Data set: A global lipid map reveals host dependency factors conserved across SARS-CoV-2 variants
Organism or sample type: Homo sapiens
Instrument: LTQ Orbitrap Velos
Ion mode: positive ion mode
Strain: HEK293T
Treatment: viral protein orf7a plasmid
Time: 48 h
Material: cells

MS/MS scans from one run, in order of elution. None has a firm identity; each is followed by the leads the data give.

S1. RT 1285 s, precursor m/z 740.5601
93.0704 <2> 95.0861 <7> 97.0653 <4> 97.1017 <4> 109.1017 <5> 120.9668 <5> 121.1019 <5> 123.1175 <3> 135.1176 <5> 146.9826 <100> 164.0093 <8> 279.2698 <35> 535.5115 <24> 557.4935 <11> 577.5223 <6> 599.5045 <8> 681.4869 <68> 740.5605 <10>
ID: Ion C40H80NNaO7P+, likely [M+Na]+ of C40H80NO7P; structure open. Class: Glycerophospholipids.
Peak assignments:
- m/z 95.0861 C7H11+
- m/z 97.0653 C6H9O+
- m/z 109.1017 C8H13+
- m/z 121.1019 C9H13+
- m/z 135.1176 C10H15+
- m/z 146.9826 C2H5NaO4P+
- m/z 164.0093 C2H8NNaO4P+
- m/z 279.2698 C19H35O+
- m/z 535.5115 C35H67O3+
- m/z 557.4935 C35H66NaO3+
- m/z 577.5223 C37H69O4+
- m/z 681.4869 C37H71NaO7P+ loss of C3H9N
- m/z 740.5605 C40H80NNaO7P+ precursor

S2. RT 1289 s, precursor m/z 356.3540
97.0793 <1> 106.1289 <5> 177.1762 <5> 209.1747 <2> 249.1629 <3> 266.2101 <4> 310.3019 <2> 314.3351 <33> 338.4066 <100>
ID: Best ion formula, uncertain: C22H46NO2+. Some main peaks are unassigned, so the spectrum may be mixed.

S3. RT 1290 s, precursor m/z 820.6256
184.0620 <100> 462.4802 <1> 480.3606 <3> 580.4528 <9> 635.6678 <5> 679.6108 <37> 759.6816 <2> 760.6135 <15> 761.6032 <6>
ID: Best ion formula, uncertain: C48H87NO7P+.
Peak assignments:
- m/z 184.0620 C8H10NO4+
- m/z 580.4528 C34H63NO4P+

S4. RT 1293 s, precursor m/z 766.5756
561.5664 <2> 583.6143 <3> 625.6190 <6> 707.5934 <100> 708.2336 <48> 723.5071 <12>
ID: Best ion formula, uncertain: C44H81NO7P+. This scan alone may not settle the call. Some main peaks are unassigned, so the spectrum may be mixed.

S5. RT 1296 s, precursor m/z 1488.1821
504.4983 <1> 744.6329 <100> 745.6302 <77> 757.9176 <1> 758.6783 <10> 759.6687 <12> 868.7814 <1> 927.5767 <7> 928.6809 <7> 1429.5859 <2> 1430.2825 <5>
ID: Best ion formula, uncertain: C84H165N2O14P2+. Another ion of the same compound would help confirm this. Some main peaks are unassigned, so the spectrum may be mixed.

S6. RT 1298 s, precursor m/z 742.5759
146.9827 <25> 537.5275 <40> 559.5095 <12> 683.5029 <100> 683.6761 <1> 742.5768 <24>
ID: Ion C40H82NNaO7P+, likely [M+Na]+ of C40H82NO7P; structure open. Class: Glycerophospholipids.
Peak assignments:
- m/z 146.9827 C2H5NaO4P+
- m/z 537.5275 C35H69O3+
- m/z 559.5095 C35H68NaO3+
- m/z 683.5029 C37H73NaO7P+ loss of C3H9N
- m/z 742.5768 C40H82NNaO7P+ precursor

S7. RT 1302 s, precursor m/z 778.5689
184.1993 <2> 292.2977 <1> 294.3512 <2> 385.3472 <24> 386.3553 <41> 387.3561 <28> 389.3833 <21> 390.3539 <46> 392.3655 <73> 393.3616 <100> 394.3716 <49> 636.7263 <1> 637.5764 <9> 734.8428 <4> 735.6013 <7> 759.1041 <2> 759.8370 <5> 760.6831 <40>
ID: The ion is C45H79NO7P+. What was isolated is the M+2 isotope of that ion.

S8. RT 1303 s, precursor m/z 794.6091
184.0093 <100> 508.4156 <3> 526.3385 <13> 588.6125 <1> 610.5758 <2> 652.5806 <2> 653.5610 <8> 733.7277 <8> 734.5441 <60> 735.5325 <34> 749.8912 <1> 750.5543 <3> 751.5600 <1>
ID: Tentatively the lipid PC O-36:2 (C44H86NO7P, [M+Na]+). This scan alone may not settle the call.
Peak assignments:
- m/z 735.5325 C41H77NaO7P+ loss of C3H9N

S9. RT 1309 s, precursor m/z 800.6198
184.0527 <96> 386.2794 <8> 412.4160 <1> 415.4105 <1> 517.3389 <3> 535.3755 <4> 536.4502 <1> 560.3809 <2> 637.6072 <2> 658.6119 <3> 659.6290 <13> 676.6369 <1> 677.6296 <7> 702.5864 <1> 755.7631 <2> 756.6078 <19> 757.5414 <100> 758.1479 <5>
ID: Best ion formula, uncertain: C45H87NO8P+.

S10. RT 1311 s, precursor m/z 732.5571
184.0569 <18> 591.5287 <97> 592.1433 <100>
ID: The ion is C40H79NO8P+.

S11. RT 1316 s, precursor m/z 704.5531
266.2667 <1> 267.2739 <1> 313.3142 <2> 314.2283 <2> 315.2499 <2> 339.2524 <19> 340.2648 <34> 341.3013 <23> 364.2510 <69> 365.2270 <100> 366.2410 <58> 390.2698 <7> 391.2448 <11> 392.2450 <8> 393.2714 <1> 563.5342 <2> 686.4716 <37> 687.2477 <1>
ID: Best ion formula, uncertain: C39H77NO7P+. What was isolated is the M+2 isotope of that ion.

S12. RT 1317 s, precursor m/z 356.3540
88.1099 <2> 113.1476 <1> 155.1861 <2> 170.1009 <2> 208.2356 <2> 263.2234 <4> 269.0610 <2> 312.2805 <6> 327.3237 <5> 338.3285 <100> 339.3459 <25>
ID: The ion is C22H46NO2+. This scan alone may not settle the call. Some main peaks are unassigned, so the spectrum may be mixed.

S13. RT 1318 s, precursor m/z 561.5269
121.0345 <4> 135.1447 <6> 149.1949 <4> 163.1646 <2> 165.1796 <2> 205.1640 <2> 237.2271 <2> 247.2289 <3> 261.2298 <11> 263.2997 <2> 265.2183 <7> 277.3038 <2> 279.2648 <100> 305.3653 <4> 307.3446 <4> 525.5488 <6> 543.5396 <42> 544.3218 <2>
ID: Best ion formula, uncertain: C37H69O3+. This scan alone may not settle the call. Some main peaks are unassigned, so the spectrum may be mixed.

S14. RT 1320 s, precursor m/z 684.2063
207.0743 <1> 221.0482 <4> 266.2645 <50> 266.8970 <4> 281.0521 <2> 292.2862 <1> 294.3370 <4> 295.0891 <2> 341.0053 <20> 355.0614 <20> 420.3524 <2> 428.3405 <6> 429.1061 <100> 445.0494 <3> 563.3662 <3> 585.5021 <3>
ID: Likely siloxane background ion. This scan alone may not settle the call.

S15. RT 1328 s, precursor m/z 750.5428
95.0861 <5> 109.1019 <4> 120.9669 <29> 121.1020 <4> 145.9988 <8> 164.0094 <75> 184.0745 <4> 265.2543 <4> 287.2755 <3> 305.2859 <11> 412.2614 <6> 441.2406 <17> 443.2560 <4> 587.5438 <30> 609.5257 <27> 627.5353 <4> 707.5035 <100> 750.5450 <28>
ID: By mass alone: 95.0861 C7H11+. Ranked ion formulas (unconfirmed): C41H78NNaO7P+ (score 0.11, explains 92%). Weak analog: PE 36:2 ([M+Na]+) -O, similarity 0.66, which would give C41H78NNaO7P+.

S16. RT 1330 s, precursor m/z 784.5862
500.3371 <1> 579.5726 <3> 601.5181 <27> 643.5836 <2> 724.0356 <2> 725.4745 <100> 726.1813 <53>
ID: Best ion formula, uncertain: C42H84NNaO8P+. This scan alone may not settle the call. Some main peaks are unassigned, so the spectrum may be mixed.

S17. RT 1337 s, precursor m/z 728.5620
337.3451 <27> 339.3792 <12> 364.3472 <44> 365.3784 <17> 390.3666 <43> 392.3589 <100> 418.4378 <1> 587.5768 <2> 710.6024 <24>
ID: Best ion formula, uncertain: C41H79NO7P+. This scan alone may not settle the call.

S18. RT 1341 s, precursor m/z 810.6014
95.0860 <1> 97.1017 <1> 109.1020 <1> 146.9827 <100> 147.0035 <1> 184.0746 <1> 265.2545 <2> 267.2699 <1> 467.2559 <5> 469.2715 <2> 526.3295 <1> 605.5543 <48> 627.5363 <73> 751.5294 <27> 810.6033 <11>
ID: The ion is C44H86NNaO8P+. This scan alone may not settle the call.
Peak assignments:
- m/z 146.9827 C2H5NaO4P+
- m/z 467.2559 C23H41NaO6P+
- m/z 605.5543 C39H73O4+
- m/z 751.5294 C41H77NaO8P+ loss of C3H9N
- m/z 810.6033 C44H86NNaO8P+ precursor

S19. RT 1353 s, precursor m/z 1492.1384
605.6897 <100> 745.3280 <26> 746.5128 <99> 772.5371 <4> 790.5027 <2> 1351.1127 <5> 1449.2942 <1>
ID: Best ion formula, uncertain: C82H161N2O16P2+. Another ion of the same compound would help confirm this. Some main peaks are unassigned, so the spectrum may be mixed.

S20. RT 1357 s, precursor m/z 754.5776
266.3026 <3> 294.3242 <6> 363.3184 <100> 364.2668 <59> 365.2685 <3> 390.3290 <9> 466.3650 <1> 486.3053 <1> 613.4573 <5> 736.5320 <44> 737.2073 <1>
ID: Best ion formula, uncertain: C43H81NO7P+. Class: Glycerophospholipids. This scan alone may not settle the call.
Peak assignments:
- m/z 364.2668 C25H34NO+

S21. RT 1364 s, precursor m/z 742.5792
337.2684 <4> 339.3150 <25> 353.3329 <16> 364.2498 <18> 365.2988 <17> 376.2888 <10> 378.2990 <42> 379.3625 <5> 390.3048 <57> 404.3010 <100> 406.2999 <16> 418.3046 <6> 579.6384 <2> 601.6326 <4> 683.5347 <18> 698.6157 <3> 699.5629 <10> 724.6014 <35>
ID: Best ion formula, uncertain: C42H81NO7P+. This scan alone may not settle the call.

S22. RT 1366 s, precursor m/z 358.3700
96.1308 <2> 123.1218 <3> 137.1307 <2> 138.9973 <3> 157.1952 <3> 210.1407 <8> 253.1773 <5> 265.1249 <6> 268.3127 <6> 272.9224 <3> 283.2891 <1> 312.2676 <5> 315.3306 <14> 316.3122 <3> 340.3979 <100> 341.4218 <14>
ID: Best ion formula, uncertain: C22H48NO2+. Some main peaks are unassigned, so the spectrum may be mixed.

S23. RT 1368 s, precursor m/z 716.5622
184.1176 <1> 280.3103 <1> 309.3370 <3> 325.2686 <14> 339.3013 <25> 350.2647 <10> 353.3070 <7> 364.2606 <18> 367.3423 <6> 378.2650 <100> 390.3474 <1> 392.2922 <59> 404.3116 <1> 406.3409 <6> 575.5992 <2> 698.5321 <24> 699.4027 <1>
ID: Best ion formula, uncertain: C40H79NO7P+. This scan alone may not settle the call.

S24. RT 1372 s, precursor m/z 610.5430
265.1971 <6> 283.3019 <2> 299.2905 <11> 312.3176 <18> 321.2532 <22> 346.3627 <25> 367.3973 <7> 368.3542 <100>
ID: Best ion formula, uncertain: C37H72NO5+. This scan alone may not settle the call.
Peak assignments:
- m/z 265.1971 C20H25+
- m/z 368.3542 C23H46NO2+

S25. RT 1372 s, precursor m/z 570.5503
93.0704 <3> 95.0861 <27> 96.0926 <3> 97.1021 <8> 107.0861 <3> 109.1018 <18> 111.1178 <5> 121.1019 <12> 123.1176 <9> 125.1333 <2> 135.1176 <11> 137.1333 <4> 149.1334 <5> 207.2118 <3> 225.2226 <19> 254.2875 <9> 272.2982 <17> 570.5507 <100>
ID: Best ion formula, uncertain: C35H72NO4+. This scan alone may not settle the call.
Peak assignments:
- m/z 93.0704 C7H9+
- m/z 95.0861 C7H11+
- m/z 97.1021 C7H13+
- m/z 107.0861 C8H11+
- m/z 109.1018 C8H13+
- m/z 111.1178 C8H15+
- m/z 121.1019 C9H13+
- m/z 123.1176 C9H15+
- m/z 125.1333 C9H17+
- m/z 135.1176 C10H15+
- m/z 137.1333 C10H17+
- m/z 149.1334 C11H17+
- m/z 207.2118 C15H27+
- m/z 225.2226 C15H29O+
- m/z 570.5507 C35H72NO4+ precursor
